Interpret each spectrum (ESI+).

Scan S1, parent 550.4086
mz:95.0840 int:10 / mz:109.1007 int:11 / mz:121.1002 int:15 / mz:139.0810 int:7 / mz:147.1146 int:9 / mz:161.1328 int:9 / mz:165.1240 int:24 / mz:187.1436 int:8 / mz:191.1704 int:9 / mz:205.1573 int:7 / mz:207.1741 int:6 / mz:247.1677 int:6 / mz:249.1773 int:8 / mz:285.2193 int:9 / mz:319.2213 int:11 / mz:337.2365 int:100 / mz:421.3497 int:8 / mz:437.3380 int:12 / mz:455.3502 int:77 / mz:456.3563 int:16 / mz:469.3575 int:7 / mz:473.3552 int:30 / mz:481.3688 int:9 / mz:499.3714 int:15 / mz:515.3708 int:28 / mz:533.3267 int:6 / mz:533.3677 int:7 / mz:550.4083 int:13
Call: Ion C32H56NO6+, likely [M+NH4]+ of C32H52O6; structure open. Observed at 494 s.
Peak assignments: 550.4083 = C32H56NO6+ (precursor); 515.3708 = C32H51O5+; 455.3502 = C30H47O3+; 437.3380 = C30H45O2+; 337.2365 = C20H33O4+; 285.2193 = C20H29O+; 247.1677 = C16H23O2+; 207.1741 = C14H23O+; 205.1573 = C14H21O+; 109.1007 = C8H13+; 95.0840 = C7H11+

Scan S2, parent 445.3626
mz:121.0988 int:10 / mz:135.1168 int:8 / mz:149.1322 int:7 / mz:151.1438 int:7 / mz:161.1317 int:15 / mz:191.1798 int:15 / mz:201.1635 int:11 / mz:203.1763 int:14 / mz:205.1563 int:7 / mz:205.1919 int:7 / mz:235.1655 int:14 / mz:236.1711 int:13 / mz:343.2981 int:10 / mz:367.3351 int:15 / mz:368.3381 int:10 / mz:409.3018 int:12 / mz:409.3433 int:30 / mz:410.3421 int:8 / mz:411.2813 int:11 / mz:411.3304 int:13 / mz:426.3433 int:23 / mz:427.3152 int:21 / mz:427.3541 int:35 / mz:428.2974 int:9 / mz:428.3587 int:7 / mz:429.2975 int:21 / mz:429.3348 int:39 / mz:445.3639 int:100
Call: Best ion formula, uncertain: C29H47O3+. What was isolated is the M+2 isotope of that ion. Observed at 495 s.

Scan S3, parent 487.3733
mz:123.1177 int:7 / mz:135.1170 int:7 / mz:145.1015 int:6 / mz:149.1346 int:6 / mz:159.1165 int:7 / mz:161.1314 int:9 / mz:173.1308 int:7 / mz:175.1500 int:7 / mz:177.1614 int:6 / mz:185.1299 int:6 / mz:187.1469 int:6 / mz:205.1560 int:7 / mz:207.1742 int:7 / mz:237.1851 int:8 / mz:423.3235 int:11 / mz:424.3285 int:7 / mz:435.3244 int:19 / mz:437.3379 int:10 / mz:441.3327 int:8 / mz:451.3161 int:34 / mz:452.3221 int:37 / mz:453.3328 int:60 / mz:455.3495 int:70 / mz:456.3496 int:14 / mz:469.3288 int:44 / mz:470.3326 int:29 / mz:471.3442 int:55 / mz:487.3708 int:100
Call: Precursor loses CH4O to 455.3495, C2H6O to 441.3327. Candidate ion formulas, none certain: C26H51N2O6+ 0.18; C31H51O4+ 0.08. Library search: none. Observed at 491 s.

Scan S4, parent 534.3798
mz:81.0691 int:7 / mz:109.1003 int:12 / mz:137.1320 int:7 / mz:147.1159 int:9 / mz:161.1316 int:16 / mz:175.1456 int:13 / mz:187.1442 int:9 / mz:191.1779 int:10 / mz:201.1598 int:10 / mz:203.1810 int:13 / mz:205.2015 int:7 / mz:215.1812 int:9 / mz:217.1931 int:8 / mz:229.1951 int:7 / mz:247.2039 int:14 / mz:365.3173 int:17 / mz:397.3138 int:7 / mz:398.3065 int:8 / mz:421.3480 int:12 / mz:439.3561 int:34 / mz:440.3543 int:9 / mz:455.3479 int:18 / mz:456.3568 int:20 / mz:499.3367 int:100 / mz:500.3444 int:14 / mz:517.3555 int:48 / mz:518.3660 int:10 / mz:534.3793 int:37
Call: Best ion formula, uncertain: C31H52NO6+. Observed at 506 s.
Peak assignments: 534.3793 = C31H52NO6+ (precursor); 517.3555 = C31H49O6+; 499.3367 = C31H47O5+; 455.3479 = C30H47O3+; 440.3543 = C29H46NO2+; 439.3561 = C30H47O2+; 398.3065 = C26H40NO2+; 397.3138 = C27H41O2+; 365.3173 = C27H41+; 247.2039 = C17H27O+; 229.1951 = C17H25+; 217.1931 = C16H25+; 215.1812 = C16H23+; 147.1159 = C11H15+; 137.1320 = C10H17+; 109.1003 = C8H13+; 81.0691 = C6H9+

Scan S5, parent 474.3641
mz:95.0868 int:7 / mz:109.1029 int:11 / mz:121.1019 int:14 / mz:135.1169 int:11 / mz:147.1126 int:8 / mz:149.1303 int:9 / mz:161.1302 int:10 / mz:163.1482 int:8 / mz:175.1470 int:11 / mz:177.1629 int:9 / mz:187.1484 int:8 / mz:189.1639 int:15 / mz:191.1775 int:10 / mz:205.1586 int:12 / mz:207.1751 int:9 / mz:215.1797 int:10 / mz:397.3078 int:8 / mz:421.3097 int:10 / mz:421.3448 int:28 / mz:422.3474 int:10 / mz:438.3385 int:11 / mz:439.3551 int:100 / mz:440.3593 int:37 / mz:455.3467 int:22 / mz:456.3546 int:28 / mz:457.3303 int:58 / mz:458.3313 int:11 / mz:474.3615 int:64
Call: Precursor loses H2O to 456.3546, 2 H2O to 438.3385. Fragments with one fitting formula: 95.0868 C7H11+. Candidate ion formulas, none certain: C28H48N3O3+ 0.15. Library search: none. Observed at 465 s.

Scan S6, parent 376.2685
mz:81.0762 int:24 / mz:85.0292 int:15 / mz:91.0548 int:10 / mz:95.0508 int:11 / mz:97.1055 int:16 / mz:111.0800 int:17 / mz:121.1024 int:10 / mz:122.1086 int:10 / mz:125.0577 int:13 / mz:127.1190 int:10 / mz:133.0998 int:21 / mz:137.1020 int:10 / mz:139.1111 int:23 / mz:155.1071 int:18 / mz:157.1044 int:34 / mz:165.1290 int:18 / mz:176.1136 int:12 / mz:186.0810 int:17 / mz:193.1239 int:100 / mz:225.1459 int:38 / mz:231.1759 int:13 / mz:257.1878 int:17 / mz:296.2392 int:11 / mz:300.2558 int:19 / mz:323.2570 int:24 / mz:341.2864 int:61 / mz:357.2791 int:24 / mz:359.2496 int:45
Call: Fragments with one fitting formula: 165.1290 C11H17O+, 95.0508 C6H7O+, 85.0292 C4H5O2+. No formula scored well. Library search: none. Observed at 448 s.

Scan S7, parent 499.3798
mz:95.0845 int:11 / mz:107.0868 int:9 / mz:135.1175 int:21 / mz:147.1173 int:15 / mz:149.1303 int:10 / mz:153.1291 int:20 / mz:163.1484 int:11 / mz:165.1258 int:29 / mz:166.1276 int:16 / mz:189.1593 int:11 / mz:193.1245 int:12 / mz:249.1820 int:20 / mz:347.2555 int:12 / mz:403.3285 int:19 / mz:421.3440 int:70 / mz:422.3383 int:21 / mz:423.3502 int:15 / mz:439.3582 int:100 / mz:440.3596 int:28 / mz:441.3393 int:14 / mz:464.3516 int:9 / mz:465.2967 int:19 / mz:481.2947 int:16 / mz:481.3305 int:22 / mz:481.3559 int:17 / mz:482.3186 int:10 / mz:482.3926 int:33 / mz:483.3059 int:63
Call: Best ion formula, uncertain: C32H51O4+. This scan alone may not settle the call. Observed at 500 s.
Peak assignments: 441.3393 = C29H45O3+; 439.3582 = C30H47O2+; 421.3440 = C30H45O+; 347.2555 = C22H35O3+; 249.1820 = C16H25O2+; 165.1258 = C11H17O+; 147.1173 = C11H15+; 107.0868 = C8H11+; 95.0845 = C7H11+

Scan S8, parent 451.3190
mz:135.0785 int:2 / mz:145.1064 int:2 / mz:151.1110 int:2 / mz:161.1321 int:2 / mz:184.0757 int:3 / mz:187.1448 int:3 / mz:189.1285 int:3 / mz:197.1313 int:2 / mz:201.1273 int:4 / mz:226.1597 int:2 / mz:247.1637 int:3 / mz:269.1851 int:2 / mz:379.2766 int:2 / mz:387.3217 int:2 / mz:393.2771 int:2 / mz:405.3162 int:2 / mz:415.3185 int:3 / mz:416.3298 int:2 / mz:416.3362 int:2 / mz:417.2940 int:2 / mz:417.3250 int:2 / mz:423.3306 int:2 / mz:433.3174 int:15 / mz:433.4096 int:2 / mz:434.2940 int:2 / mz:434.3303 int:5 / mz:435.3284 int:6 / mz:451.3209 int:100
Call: Precursor loses NH3 to 434.2940, CH2O2 to 405.3162. No formula scored well. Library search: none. Observed at 480 s.

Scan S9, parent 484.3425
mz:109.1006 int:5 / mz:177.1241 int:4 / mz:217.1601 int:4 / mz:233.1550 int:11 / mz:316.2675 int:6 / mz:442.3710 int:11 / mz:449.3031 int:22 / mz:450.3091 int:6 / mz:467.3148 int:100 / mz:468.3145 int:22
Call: Best ion formula, uncertain: C30H46NO4+. Observed at 477 s.
Peak assignments: 468.3145 = C29H42NO4+; 467.3148 = C30H43O4+; 449.3031 = C30H41O3+; 233.1550 = C15H21O2+; 217.1601 = C15H21O+; 109.1006 = C8H13+

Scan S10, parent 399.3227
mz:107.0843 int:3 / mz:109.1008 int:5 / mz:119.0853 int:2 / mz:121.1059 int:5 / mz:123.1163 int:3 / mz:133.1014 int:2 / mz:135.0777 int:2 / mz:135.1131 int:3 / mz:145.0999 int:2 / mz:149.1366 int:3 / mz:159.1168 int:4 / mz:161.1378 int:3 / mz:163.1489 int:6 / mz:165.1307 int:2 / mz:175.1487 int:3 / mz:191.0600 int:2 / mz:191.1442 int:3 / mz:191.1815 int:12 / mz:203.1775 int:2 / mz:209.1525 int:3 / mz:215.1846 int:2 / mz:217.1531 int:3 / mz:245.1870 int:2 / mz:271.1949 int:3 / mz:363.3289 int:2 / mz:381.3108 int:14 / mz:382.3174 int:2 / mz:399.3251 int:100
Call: Composition C27H43O2+; not identified further. This scan alone may not settle the call. Observed at 453 s.
Peak assignments: 399.3251 = C27H43O2+ (precursor); 381.3108 = C27H41O+; 245.1870 = C17H25O+; 209.1525 = C13H21O2+; 191.1442 = C13H19O+; 175.1487 = C13H19+; 159.1168 = C12H15+; 145.0999 = C11H13+; 133.1014 = C10H13+; 119.0853 = C9H11+; 109.1008 = C8H13+; 107.0843 = C8H11+

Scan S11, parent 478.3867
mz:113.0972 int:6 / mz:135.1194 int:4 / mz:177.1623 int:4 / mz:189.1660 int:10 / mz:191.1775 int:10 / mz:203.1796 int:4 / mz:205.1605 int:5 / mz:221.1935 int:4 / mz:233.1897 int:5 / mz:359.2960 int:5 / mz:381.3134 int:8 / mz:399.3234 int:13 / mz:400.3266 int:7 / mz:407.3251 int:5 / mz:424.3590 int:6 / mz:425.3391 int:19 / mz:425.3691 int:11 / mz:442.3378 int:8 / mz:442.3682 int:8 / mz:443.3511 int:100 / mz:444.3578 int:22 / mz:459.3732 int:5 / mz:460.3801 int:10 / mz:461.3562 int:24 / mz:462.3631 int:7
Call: Ion C29H52NO4+, likely [M+NH4]+ of C29H48O4; structure open. Observed at 456 s.
Peak assignments: 461.3562 = C29H49O4+; 460.3801 = C29H50NO3+; 443.3511 = C29H47O3+; 442.3682 = C29H48NO2+; 425.3391 = C29H45O2+; 424.3590 = C29H46NO+; 399.3234 = C27H43O2+; 381.3134 = C27H41O+; 359.2960 = C24H39O2+; 233.1897 = C16H25O+; 205.1605 = C14H21O+; 113.0972 = C7H13O+

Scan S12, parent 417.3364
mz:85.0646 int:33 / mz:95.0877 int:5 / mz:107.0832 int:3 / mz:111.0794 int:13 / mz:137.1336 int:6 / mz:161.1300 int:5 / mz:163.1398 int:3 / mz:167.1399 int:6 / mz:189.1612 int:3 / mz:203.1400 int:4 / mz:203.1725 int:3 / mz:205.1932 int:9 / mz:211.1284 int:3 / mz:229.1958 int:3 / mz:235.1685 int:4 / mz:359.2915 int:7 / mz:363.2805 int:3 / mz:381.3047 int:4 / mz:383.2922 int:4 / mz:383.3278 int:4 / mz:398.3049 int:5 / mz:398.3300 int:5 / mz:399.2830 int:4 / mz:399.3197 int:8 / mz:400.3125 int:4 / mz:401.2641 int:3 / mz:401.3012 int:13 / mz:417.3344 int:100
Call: Best ion formula, uncertain: C27H45O3+. Observed at 490 s.
Candidates for C27H44O3 [M+H]+, with the chance of each: Calcitriol, C=C1C(=CC=C2CCCC3(C)C2CCC3C(C)CCCC(C)(C)O)CC(O)CC1O, p=0.30; Secalciferol, C=C1CCC(O)CC1=CC=C1CCCC2(C)C1CCC2C(C)CCC(O)C(C)(C)O, p=0.18; CC(C)CC1(O)CC(C)C2C1C(=O)C1C3CCC4CC(O)CCC4(C)C3CCC12C, p=0.04; not listed, p=0.48
Peak assignments: 417.3344 = C27H45O3+ (precursor); 401.3012 = C26H41O3+; 383.2922 = C26H39O2+; 359.2915 = C24H39O2+; 235.1685 = C15H23O2+; 229.1958 = C17H25+; 205.1932 = C15H25+; 137.1336 = C10H17+; 111.0794 = C7H11O+; 85.0646 = C5H9O+

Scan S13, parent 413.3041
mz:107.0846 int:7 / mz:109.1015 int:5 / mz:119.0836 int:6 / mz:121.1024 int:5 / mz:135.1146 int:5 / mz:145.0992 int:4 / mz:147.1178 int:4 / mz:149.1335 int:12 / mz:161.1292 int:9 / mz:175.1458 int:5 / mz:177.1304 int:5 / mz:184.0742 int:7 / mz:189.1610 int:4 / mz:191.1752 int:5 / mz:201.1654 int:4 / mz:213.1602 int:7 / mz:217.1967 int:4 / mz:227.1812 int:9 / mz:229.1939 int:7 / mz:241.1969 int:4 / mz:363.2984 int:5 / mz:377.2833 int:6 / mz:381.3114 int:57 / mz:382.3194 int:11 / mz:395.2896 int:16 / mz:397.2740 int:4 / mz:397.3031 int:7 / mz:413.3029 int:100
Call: Best ion formula, uncertain: C27H41O3+. Observed at 490 s.

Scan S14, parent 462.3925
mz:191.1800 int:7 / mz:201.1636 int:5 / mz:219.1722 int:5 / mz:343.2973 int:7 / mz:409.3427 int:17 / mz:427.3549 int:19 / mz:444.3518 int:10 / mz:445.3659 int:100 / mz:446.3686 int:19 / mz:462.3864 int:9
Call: Ion C29H52NO3+, likely [M+NH4]+ of C29H48O3; structure open. Observed at 493 s.
Peak assignments: 445.3659 = C29H49O3+; 427.3549 = C29H47O2+; 409.3427 = C29H45O+; 343.2973 = C24H39O+; 219.1722 = C15H23O+; 201.1636 = C15H21+

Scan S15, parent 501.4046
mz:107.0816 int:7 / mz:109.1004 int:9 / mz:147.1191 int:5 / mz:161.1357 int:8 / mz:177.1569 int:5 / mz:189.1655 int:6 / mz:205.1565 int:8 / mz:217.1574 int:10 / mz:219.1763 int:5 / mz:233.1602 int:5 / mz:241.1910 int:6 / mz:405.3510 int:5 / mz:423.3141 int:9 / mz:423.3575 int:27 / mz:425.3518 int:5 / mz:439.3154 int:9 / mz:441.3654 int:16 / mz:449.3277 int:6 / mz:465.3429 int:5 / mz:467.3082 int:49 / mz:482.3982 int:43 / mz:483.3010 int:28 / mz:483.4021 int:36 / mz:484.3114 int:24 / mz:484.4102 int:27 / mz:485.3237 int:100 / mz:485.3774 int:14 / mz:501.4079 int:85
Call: Composition C31H53N2O3+; not identified further. Another ion of the same compound would help confirm this. Some main peaks are unassigned, so the spectrum may be mixed. Observed at 489 s.

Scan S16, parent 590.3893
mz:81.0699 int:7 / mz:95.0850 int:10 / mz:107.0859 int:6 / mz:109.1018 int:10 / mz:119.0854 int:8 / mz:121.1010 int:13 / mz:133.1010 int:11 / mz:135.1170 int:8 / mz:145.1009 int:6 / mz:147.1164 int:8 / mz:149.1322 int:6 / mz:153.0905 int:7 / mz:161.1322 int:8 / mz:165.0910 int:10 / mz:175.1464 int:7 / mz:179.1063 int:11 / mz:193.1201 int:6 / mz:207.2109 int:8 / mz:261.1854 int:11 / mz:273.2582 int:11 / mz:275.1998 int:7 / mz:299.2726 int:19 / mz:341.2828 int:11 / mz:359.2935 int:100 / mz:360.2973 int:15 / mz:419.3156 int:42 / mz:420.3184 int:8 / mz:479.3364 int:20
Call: Fragments with one fitting formula: 109.1018 C8H13+, 107.0859 C8H11+. No formula scored well. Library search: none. Observed at 469 s.

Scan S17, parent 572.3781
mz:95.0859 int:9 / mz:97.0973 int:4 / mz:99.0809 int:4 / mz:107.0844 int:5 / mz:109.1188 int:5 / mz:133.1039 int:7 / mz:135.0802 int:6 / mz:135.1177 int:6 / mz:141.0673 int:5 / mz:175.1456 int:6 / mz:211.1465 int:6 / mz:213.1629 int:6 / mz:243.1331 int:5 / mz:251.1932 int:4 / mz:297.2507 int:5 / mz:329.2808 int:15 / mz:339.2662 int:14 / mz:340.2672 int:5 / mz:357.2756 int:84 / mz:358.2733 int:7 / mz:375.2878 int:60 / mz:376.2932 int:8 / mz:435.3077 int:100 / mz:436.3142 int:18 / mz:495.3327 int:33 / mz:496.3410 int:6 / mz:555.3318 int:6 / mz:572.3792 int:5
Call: Fragments with one fitting formula: 95.0859 C7H11+. No formula scored well. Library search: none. Observed at 485 s.

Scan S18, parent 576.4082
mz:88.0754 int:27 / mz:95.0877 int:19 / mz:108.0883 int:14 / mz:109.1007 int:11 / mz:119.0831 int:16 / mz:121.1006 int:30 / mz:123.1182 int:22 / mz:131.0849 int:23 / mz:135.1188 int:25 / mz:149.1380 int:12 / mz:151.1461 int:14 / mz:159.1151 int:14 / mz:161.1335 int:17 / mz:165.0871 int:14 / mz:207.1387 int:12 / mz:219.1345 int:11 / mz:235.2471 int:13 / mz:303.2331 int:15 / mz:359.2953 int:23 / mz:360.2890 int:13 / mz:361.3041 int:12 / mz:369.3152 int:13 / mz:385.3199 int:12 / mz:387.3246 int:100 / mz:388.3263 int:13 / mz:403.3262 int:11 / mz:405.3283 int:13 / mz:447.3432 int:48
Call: Fragments with one fitting formula: 88.0754 C4H10NO+. No formula scored well. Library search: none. Observed at 446 s.

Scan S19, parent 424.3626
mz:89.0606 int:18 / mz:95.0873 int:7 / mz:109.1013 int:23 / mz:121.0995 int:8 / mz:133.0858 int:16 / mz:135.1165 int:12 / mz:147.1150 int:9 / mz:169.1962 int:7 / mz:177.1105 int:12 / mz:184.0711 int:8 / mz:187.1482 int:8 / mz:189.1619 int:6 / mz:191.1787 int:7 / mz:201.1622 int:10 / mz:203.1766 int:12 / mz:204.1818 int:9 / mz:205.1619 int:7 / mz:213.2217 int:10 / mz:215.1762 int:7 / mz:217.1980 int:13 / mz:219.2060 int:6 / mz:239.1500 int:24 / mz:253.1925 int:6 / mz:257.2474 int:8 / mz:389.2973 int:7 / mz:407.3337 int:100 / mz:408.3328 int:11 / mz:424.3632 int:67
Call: Best ion formula, uncertain: C30H47O+. What was isolated is the M+1 isotope of that ion. Observed at 488 s.

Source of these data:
Sample origin: Euphorbia fiherenensis
Instrument: Maxis II q-TOF
Preparation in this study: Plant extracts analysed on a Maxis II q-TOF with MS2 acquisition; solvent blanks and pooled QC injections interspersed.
Project: Various plant parts
